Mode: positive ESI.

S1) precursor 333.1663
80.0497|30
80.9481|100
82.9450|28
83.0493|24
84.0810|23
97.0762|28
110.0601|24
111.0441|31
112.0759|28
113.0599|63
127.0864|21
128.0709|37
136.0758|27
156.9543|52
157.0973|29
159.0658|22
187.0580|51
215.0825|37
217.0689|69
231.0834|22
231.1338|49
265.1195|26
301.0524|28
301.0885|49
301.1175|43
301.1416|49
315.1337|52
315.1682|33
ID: Precursor loses CH4O to 301.1416. By mass alone: 159.0658 C7H11O4+, 157.0973 C7H13N2O2+, 136.0758 C8H10NO+, 128.0709 C6H10NO2+, 127.0864 C6H11N2O+, 113.0599 C6H9O2+, 112.0759 C6H10NO+, 111.0441 C6H7O2+, 110.0601 C6H8NO+, 97.0762 C5H9N2+, 84.0810 C5H10N+, 83.0493 C5H7O+, 80.0497 C5H6N+. Commonly read as 136.0758 (tyrosine immonium), 84.0810 (lysine or pipecolate immonium), though other structures fit. RT = 0.7 min

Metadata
Source given for the study: Ocean Environmental Samples
Instrument: Q Exactive
Method: Q Exactive LC-MS
Title: 220420 PlumesBlooms EnvMetabOrbi
Tags: Ocean
